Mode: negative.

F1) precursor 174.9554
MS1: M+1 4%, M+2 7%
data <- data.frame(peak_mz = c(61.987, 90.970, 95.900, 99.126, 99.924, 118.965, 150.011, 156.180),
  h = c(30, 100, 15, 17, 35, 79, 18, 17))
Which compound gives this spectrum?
Reads as inorganic or metal-containing ion. Retention time: 8.8 min. CE 60.

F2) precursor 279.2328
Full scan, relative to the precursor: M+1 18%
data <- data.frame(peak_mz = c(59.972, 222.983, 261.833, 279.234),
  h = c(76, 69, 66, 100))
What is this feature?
Best ion formula, uncertain: C18H31O2-. Some main peaks are unassigned, so the spectrum may be mixed. Retention time: 8.9 min. CE 60.

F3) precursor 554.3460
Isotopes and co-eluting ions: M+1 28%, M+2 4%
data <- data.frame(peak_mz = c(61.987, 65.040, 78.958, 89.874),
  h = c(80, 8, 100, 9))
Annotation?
Best ion formula, uncertain: C26H53NO9P-. Retention time: 8.7 min. CE 60.

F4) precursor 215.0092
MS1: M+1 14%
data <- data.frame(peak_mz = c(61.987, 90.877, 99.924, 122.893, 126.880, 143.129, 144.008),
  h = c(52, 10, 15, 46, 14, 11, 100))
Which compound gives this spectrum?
Reads as inorganic or metal-containing ion. Retention time: 8.8 min. CE 60.

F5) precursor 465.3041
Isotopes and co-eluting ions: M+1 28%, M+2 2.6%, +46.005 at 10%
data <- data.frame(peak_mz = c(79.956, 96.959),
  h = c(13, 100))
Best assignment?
Composition C27H45O4S-; not identified further. Retention time: 8.9 min. CE 60.

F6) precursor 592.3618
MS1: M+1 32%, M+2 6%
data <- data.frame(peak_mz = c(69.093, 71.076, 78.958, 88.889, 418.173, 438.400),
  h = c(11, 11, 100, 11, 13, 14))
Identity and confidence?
Best ion formula, uncertain: C29H55NO9P-. Retention time: 8.7 min. CE 60.

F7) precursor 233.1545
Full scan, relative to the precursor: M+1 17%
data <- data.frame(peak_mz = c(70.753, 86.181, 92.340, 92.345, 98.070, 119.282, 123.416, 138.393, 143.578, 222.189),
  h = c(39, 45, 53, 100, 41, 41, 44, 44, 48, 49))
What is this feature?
Best ion formula, uncertain: C15H21O2-. This scan alone may not settle the call. Some main peaks are unassigned, so the spectrum may be mixed. Retention time: 8.5 min. CE 60.

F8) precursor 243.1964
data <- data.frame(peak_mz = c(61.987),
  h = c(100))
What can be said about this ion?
Composition C14H27O3-; not identified further. Some main peaks are unassigned, so the spectrum may be mixed. The spectrum may be mixed. Retention time: 8.8 min. CE 60.

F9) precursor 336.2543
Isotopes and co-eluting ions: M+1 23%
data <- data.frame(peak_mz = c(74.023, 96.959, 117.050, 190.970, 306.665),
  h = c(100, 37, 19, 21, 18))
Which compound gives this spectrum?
Best ion formula, uncertain: C20H34NO3-. Some main peaks are unassigned, so the spectrum may be mixed. Retention time: 9.4 min. CE 60.

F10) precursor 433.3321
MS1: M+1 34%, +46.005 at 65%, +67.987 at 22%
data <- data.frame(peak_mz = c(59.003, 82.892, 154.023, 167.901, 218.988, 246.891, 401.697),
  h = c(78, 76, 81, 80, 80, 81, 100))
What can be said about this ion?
Best ion formula, uncertain: C27H45O4-. This scan alone may not settle the call. Some main peaks are unassigned, so the spectrum may be mixed. Retention time: 9.2 min. CE 60.

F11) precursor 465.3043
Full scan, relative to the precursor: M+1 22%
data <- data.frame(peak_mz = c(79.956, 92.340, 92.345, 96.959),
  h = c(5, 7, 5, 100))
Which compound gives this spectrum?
Composition C27H45O4S-; not identified further. Retention time: 9.1 min. CE 60.

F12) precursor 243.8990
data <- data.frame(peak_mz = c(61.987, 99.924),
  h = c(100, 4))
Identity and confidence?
Reads as inorganic or metal-containing ion. Retention time: 8.6 min. CE 60.

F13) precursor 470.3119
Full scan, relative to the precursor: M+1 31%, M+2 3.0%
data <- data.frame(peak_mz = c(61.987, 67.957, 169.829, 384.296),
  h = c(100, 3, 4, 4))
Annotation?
Best ion formula, uncertain: C25H44NO7-. Retention time: 8.6 min. CE 60.

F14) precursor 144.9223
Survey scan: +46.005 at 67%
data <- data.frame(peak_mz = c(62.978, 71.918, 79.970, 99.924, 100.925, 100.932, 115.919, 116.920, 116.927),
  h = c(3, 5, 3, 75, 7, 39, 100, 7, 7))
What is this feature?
Reads as inorganic or metal-containing ion. Retention time: 8.6 min. CE 60.

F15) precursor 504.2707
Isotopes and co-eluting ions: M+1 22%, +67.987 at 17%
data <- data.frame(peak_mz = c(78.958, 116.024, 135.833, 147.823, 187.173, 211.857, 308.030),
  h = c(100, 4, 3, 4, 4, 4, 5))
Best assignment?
Best ion formula, uncertain: C22H44NNaO8P-. Another ion of the same compound would help confirm this. Retention time: 8.2 min. CE 60.

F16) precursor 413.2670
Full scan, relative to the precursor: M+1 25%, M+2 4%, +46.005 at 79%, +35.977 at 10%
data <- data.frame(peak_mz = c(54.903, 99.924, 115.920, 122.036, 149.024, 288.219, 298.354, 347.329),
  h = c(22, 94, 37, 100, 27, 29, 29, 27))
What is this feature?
Best ion formula, uncertain: C24H38NaO4-. Another ion of the same compound would help confirm this. Some main peaks are unassigned, so the spectrum may be mixed. Retention time: 9.4 min. CE 60.

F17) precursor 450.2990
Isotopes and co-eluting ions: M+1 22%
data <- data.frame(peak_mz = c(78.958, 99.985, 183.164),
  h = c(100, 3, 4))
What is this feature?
Best ion formula, uncertain: C22H45NO6P-. Some main peaks are unassigned, so the spectrum may be mixed. Retention time: 9.0 min. CE 60.

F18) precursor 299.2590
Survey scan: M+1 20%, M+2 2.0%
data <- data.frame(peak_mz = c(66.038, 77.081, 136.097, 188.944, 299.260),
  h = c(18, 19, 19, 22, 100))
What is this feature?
Composition C18H35O3-; not identified further. Retention time: 9.3 min. CE 60.

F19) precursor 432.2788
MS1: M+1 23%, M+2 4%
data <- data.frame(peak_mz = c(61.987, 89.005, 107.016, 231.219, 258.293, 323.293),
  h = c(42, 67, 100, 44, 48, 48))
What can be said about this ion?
Best ion formula, uncertain: C22H42NO5S-. Retention time: 8.9 min. CE 60.

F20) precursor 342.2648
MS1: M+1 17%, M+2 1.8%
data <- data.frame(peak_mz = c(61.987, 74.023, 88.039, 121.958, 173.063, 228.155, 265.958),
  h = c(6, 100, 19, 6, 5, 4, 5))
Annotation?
Best ion formula, uncertain: C19H36NO4-. Retention time: 9.0 min. CE 60.

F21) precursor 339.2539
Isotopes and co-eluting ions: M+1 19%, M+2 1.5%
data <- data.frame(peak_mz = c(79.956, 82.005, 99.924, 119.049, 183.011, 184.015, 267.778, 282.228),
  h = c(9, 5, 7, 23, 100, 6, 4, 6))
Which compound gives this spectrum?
Best ion formula, uncertain: C20H35O4-. Some main peaks are unassigned, so the spectrum may be mixed. Retention time: 9.0 min. CE 60.

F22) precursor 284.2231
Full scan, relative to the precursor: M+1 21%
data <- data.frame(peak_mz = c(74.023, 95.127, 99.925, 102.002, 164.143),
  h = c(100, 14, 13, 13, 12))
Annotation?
Best ion formula, uncertain: C16H30NO3-. Some main peaks are unassigned, so the spectrum may be mixed. Retention time: 8.6 min. CE 60.

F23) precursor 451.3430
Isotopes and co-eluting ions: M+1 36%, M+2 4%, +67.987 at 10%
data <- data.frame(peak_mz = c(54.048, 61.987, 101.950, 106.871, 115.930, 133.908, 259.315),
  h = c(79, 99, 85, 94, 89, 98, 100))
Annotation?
Best ion formula, uncertain: C27H47O5-. Some main peaks are unassigned, so the spectrum may be mixed. Retention time: 8.6 min. CE 60.

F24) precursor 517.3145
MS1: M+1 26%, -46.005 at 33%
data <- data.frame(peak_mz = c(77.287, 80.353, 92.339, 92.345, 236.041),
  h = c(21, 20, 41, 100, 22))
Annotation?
Best ion formula, uncertain: C28H46NaO7-. Another ion of the same compound would help confirm this. Some main peaks are unassigned, so the spectrum may be mixed. Retention time: 8.1 min. CE 60.

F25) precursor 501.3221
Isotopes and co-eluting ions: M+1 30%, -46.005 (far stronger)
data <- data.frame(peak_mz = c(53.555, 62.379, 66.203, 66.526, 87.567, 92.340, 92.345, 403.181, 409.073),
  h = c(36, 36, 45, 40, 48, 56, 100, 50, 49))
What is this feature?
Best ion formula, uncertain: C30H45O6-. Another ion of the same compound would help confirm this. Some main peaks are unassigned, so the spectrum may be mixed. Retention time: 8.1 min. CE 60.

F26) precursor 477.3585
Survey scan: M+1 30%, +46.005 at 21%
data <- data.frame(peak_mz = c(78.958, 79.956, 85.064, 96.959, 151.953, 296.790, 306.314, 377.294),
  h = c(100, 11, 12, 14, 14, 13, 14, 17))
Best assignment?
Best ion formula, uncertain: C29H49O5-. Some main peaks are unassigned, so the spectrum may be mixed. Retention time: 9.0 min. CE 60.

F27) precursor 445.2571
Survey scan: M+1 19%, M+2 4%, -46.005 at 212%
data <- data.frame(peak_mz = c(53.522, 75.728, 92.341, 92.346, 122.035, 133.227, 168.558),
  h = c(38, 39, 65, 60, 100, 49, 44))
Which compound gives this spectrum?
Best ion formula, uncertain: C24H38NaO6-. Another ion of the same compound would help confirm this. Some main peaks are unassigned, so the spectrum may be mixed. Retention time: 8.9 min. CE 60.

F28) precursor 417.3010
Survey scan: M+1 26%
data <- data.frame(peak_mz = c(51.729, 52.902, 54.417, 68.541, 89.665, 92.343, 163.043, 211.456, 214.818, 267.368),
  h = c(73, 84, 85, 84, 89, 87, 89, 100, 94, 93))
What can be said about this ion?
Best ion formula, uncertain: C26H41O4-. Some main peaks are unassigned, so the spectrum may be mixed. Retention time: 8.2 min. CE 60.

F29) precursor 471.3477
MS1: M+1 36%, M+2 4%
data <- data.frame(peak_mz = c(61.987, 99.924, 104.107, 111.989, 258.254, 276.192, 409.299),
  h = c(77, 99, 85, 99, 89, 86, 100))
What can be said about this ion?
Best ion formula, uncertain: C30H47O4-. Some main peaks are unassigned, so the spectrum may be mixed. Retention time: 9.3 min. CE 60.

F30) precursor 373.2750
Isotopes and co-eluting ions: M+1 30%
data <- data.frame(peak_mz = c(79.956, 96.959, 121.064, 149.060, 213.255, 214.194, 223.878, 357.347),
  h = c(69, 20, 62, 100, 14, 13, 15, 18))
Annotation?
Best ion formula, uncertain: C24H37O3-. Another ion of the same compound would help confirm this. Retention time: 8.9 min. CE 60.

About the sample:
Species: Rattus norvegicus
Mass spectrometer: Thermo Q Exactive Orbitrap
Preparation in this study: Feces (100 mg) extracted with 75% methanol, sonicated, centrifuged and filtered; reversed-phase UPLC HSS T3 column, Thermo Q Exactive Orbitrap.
Material: feces
Time: 2 weeks
Treatment: Rhododendron molle extract
Dose: 0.07875 g/kg body weight
Health: CCl4-induced liver fibrosis
Title: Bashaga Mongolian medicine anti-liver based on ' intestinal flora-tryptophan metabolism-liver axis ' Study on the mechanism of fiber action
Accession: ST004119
